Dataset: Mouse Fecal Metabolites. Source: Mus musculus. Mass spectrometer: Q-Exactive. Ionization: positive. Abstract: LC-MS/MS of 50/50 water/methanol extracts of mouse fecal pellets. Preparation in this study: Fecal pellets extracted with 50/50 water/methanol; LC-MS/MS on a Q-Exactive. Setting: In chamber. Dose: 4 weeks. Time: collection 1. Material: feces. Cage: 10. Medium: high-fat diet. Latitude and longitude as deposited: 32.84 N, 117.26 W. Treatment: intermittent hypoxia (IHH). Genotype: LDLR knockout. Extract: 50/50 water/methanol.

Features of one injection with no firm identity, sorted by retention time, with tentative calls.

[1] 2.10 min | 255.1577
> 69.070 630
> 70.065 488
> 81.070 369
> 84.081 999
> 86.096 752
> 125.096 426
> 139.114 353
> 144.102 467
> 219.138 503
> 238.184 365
Mass differences fit 2 H2O to 219.138. By mass alone: 86.096 C5H12N+, 84.081 C5H10N+, 81.070 C6H9+, 70.065 C4H8N+, 69.070 C5H9+. Often a marker: 86.096 (leucine or isoleucine immonium), 84.081 (lysine or pipecolate immonium), 70.065 (proline immonium); isomers are possible. Formula: undetermined. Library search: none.

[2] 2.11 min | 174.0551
> 86.096 167
> 128.050 26
> 128.107 31
> 131.086 56
> 132.045 44 <C8H6NO+ (C2H2O lost)>
> 132.102 43
> 133.101 20
> 146.060 999 <C9H8NO+ (CO lost)>
> 147.064 124
C10H8NO2+; most likely C10H7NO2 as [M+H]+. No structure assigned. (p = 0.70).
Chance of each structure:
9% N-Phenylmaleimide, O=C1C=CC(=O)N1c1ccccc1 as [M+H]+
6% (2-oxo-2,3-dihydro-1H-indol-3-yl)acetic acid, O=C(O)CC1C(O)=Nc2ccccc21 as [M+H-H2O]+
85% none of these

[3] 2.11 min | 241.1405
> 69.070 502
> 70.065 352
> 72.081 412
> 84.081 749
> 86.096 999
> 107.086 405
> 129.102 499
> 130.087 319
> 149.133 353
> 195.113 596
By mass alone: 86.096 C5H12N+, 84.081 C5H10N+, 72.081 C4H10N+, 69.070 C5H9+. Often a marker: 86.096 (leucine or isoleucine immonium), 84.081 (lysine or pipecolate immonium); isomers are possible. Formula: undetermined. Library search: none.

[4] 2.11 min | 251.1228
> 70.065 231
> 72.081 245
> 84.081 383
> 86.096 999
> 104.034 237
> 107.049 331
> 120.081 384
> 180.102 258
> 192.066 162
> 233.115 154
By mass alone: 120.081 C8H10N+, 104.034 C3H6NO3+, 86.096 C5H12N+, 84.081 C5H10N+, 72.081 C4H10N+, 70.065 C4H8N+. Often a marker: 120.081 (phenylalanine immonium), 86.096 (leucine or isoleucine immonium), 84.081 (lysine or pipecolate immonium); isomers are possible. Candidate ion formulas, none certain: C9H19N2O6+ (76% of fragment height). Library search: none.

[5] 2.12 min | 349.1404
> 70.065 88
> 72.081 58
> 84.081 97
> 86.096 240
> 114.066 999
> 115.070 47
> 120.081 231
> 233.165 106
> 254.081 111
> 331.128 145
Mass differences fit H2O to 331.128. Candidate ion formulas, none certain: C17H21N2O6+ (91% of fragment height). Top candidate: [M+H]+ of C17H20N2O6. If C17H21N2O6+: fragment formulas: 331.128 C17H19N2O5+, 254.081 C15H12NO3+, 233.165 C14H21N2O+, 120.081 C8H10N+, 86.096 C5H12N+, 84.081 C5H10N+, 72.081 C4H10N+, 70.065 C4H8N+. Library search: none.

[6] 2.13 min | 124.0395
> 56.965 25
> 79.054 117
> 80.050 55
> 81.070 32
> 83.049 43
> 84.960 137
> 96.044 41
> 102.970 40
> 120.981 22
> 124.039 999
Tentative composition C6H6NO2+. This spectrum alone may not be enough to confirm it.

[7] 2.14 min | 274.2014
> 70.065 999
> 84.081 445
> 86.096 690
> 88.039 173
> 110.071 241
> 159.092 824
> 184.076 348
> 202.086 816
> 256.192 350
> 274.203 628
Mass differences fit H2O to 256.192. By mass alone: 88.039 C3H6NO2+, 86.096 C5H12N+, 84.081 C5H10N+, 70.065 C4H8N+. Often a marker: 84.081 (lysine or pipecolate immonium), 70.065 (proline immonium); isomers are possible. Formula: undetermined. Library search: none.

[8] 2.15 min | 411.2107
> 70.065 590 <C4H8N+>
> 72.081 517 <C4H10N+>
> 84.081 469 <C5H10N+>
> 86.096 999 <C5H12N+>
> 116.071 282 <C5H10NO2+>
> 120.081 312 <C8H10N+>
> 129.102 268 <C6H13N2O+>
> 164.107 313 <C10H14NO+>
> 200.128 308 <C10H18NO3+>
> 357.181 651 <C20H25N2O4+ (3 H2O lost)>
C20H31N2O7+; most likely C20H30N2O7 as [M+H]+. No structure assigned. A better scan would help confirm this. (p = 0.74)

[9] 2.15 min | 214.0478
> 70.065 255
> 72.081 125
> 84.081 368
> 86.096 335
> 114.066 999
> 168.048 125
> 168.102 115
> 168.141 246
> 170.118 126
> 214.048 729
Tentative composition C10H9NNaO3+. Another ion of the same compound would help confirm this. Some main peaks are unassigned, so the spectrum may be mixed.

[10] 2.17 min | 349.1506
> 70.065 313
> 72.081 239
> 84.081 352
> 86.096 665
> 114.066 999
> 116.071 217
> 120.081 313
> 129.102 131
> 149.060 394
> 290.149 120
By mass alone: 120.081 C8H10N+, 116.071 C5H10NO2+, 86.096 C5H12N+, 84.081 C5H10N+, 72.081 C4H10N+, 70.065 C4H8N+. Often a marker: 120.081 (phenylalanine immonium), 86.096 (leucine or isoleucine immonium), 84.081 (lysine or pipecolate immonium); isomers are possible. Candidate ion formulas, none certain: C16H21N4O5+ (100% of fragment height). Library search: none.

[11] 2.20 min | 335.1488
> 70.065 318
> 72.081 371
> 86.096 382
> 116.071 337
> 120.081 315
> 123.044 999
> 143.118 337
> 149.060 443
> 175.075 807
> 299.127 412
Mass differences fit 2 H2O to 299.127. By mass alone: 120.081 C8H10N+, 116.071 C5H10NO2+, 86.096 C5H12N+, 72.081 C4H10N+, 70.065 C4H8N+. Often a marker: 120.081 (phenylalanine immonium), 86.096 (leucine or isoleucine immonium), 70.065 (proline immonium); isomers are possible. Formula: undetermined. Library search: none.

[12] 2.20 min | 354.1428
> 70.065 651 <C4H8N+>
> 84.081 889 <C5H10N+>
> 86.096 999 <C5H12N+>
> 120.081 575 <C8H10N+>
> 130.065 607 <C9H8N+>
> 150.057 979
> 152.071 805 <C8H10NO2+>
> 164.070 586 <C9H10NO2+>
> 225.090 564 <C15H13O2+>
> 281.127 641 <C17H17N2O2+ (C2H3NO2 lost)>
Tentative composition C19H20N3O4+. (p = 0.53).
Chance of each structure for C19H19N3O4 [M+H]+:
21% Cc1ncc(CO)c(C2NC(C(=O)O)Cc3c2[nH]c2ccccc32)c1O
12% O=C(O)C1=CC(=CC=NC(Cc2c[nH]c3ccccc23)C(=O)O)CCN1
3% Cc1ncc(CO)c(C=NC(Cc2c[nH]c3ccccc23)C(=O)O)c1O
64% none of these

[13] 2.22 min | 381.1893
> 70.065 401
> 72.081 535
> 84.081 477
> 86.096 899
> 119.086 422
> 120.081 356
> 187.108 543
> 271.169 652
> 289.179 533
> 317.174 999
Mass differences fit CH2O2 + H2O to 317.174. By mass alone: 120.081 C8H10N+, 119.086 C9H11+, 86.096 C5H12N+, 84.081 C5H10N+, 72.081 C4H10N+, 70.065 C4H8N+. Often a marker: 120.081 (phenylalanine immonium), 86.096 (leucine or isoleucine immonium), 84.081 (lysine or pipecolate immonium); isomers are possible. Formula: undetermined. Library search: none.

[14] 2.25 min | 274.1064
> 70.065 213 <C4H8N+>
> 72.081 56 <C4H10N+>
> 84.081 136 <C5H10N+>
> 86.096 118
> 120.081 56 <C8H10N+>
> 154.123 59
> 215.070 64 <C13H11O3+ (C2H5NO lost)>
> 228.102 657 <C14H14NO2+ (CH2O2 lost)>
> 229.105 124
> 274.107 999 <C15H16NO4+ precursor>
C15H16NO4+; most likely C15H15NO4 as [M+H]+. No structure assigned. A better scan would help confirm this. (p = 0.74)

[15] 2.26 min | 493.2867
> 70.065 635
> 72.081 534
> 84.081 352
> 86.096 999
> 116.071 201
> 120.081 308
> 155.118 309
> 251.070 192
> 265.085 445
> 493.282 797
By mass alone: 120.081 C8H10N+, 116.071 C5H10NO2+, 86.096 C5H12N+, 84.081 C5H10N+, 72.081 C4H10N+, 70.065 C4H8N+. Often a marker: 120.081 (phenylalanine immonium), 86.096 (leucine or isoleucine immonium), 84.081 (lysine or pipecolate immonium); isomers are possible. Formula: undetermined. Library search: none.

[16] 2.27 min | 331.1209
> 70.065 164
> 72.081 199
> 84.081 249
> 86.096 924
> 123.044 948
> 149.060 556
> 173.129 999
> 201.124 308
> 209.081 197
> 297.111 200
By mass alone: 86.096 C5H12N+, 84.081 C5H10N+, 72.081 C4H10N+, 70.065 C4H8N+. Often a marker: 86.096 (leucine or isoleucine immonium), 84.081 (lysine or pipecolate immonium), 70.065 (proline immonium); isomers are possible. Formula: undetermined. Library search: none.

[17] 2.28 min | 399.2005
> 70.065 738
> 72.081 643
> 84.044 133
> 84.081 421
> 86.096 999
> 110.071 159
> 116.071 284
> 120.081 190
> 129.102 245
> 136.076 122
By mass alone: 120.081 C8H10N+, 116.071 C5H10NO2+, 86.096 C5H12N+, 84.081 C5H10N+, 84.044 C4H6NO+, 72.081 C4H10N+, 70.065 C4H8N+. Often a marker: 120.081 (phenylalanine immonium), 86.096 (leucine or isoleucine immonium), 84.081 (lysine or pipecolate immonium); isomers are possible. Formula: undetermined. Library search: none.

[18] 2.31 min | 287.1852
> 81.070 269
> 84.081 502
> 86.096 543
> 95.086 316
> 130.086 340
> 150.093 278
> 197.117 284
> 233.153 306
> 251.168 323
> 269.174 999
Mass differences fit H2O to 269.174, 3 H2O to 233.153. By mass alone: 95.086 C7H11+, 86.096 C5H12N+, 84.081 C5H10N+, 81.070 C6H9+. Often a marker: 86.096 (leucine or isoleucine immonium), 84.081 (lysine or pipecolate immonium); isomers are possible. Candidate ion formulas, none certain: C16H23N4O+ (75% of fragment height). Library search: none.

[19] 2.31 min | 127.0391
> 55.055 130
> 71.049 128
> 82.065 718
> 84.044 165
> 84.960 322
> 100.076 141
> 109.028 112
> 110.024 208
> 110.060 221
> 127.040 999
The ion is C6H7O3+.

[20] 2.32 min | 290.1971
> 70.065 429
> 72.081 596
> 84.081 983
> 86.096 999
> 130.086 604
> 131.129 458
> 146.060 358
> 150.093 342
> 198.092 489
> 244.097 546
By mass alone: 131.129 C5H15N4+, 86.096 C5H12N+, 84.081 C5H10N+, 72.081 C4H10N+, 70.065 C4H8N+. Often a marker: 86.096 (leucine or isoleucine immonium), 84.081 (lysine or pipecolate immonium), 70.065 (proline immonium); isomers are possible. Candidate ion formulas, none certain: C14H28NO5+ (76% of fragment height). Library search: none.

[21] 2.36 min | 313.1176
> 70.065 82 <C4H8N+>
> 84.081 139 <C5H10N+>
> 86.096 102
> 123.044 86 <C7H7O2+>
> 126.055 999 <C6H8NO2+>
> 138.055 102 <C7H8NO2+>
> 146.060 216 <C9H8NO+>
> 184.061 341 <C8H10NO4+>
> 188.071 360 <C11H10NO2+>
> 313.118 762 <C17H17N2O4+ precursor>
[M+H]+ of C17H16N2O4; best candidate, uncertain: Calipyridone C, Cc1cc(O)cc(=O)n1C(Cc1c[nH]c2ccccc12)C(=O)O. (p = 0.50).
Chance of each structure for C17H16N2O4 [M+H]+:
50% Calipyridone C, Cc1cc(O)cc(=O)n1C(Cc1c[nH]c2ccccc12)C(=O)O
3% 2-(2,6-dihydroxyanilino)-3-(1H-indol-3-yl)propanoic acid, O=C(O)C(Cc1c[nH]c2ccccc12)Nc1c(O)cccc1O
47% none of these

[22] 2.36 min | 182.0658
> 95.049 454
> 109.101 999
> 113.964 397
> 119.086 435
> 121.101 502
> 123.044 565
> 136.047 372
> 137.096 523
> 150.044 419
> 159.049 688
Formula: undetermined. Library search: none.

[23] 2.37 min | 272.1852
> 69.070 180 <C5H9+>
> 70.065 600 <C4H8N+>
> 72.081 338 <C4H10N+>
> 84.081 670 <C5H10N+>
> 86.096 999 <C5H12N+>
> 121.066 218
> 126.055 209 <C6H8NO2+>
> 131.049 216 <C9H7O+>
> 151.039 182
> 227.121 350
C14H26NO4+; most likely C14H25NO4 as [M+H]+. No structure assigned. (p = 0.80)

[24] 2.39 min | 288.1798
> 70.065 316 <C4H8N+>
> 72.081 252 <C4H10N+>
> 81.070 257 <C6H9+>
> 84.081 999 <C5H10N+>
> 86.096 607 <C5H12N+>
> 95.085 185 <C7H11+>
> 107.049 197 <C7H7O+>
> 130.086 197 <C6H12NO2+>
> 211.136 227
> 228.997 208
Tentative composition C14H26NO5+. (p = 0.78)

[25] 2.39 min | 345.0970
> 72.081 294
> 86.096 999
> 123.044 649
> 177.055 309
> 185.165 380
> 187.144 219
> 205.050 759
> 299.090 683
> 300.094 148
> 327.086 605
Mass differences fit H2O to 327.086, CH2O2 to 299.090. By mass alone: 86.096 C5H12N+, 72.081 C4H10N+. Often a marker: 86.096 (leucine or isoleucine immonium); isomers are possible. Formula: undetermined. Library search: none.

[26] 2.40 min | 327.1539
> 123.044 232 <C7H7O2+>
> 178.123 279 <C11H16NO+>
> 205.050 597
> 222.112 483 <C12H16NO3+>
> 224.128 373 <C12H18NO3+>
> 250.107 999 <C13H16NO4+ (C2H7NO2 lost)>
> 264.122 266 <C14H18NO4+ (CH5NO2 lost)>
> 267.133 477 <C13H19N2O4+ (C2H4O2 lost)>
> 274.107 422 <C15H16NO4+ (2 H2O + NH3 lost)>
> 292.117 818 <C15H18NO5+ (H2O + NH3 lost)>
Tentative composition C15H23N2O6+. (p = 0.52)

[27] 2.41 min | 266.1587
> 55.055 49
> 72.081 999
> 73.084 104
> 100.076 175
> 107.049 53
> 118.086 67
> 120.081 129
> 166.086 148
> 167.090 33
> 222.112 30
[M+H]+ of C14H20N2O3; a weak lead is Valylphenylalanine, CC(C)C(N)C(=O)NC(Cc1ccccc1)C(=O)O or something close to it. What was isolated is the M+1 isotope of that ion. (p = 0.53)

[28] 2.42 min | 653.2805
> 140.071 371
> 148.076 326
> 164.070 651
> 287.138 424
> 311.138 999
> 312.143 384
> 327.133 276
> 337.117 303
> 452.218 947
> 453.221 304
Formula: undetermined. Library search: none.

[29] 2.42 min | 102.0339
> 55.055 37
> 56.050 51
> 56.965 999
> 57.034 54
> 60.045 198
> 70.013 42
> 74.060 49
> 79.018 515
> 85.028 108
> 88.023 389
Formula: undetermined. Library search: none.

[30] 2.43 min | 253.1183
> 84.081 245 <C5H10N+>
> 120.081 129 <C8H10N+>
> 173.096 131
> 177.091 176 <C11H13O2+ (CH4N2O2 lost)>
> 194.027 303
> 201.091 313
> 219.102 154
> 235.108 999 <C12H15N2O3+ (H2O lost)>
> 236.114 143
> 253.118 407 <C12H17N2O4+ precursor>
C12H17N2O4+; most likely C12H16N2O4 as [M+H]+. No structure assigned. (p = 0.76)
